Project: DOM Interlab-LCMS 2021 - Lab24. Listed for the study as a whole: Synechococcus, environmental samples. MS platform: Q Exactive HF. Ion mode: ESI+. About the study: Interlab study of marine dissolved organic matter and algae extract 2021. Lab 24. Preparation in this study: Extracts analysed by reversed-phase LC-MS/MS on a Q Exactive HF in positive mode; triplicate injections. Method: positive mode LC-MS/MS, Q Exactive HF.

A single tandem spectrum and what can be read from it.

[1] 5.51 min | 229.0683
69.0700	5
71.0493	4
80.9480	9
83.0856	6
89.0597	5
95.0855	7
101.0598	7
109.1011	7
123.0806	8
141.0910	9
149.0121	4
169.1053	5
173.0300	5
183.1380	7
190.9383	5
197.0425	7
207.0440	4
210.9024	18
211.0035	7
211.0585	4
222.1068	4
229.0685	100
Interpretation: Ion formula C8H14NaO6+; adduct and structure open. A better scan would help confirm this.
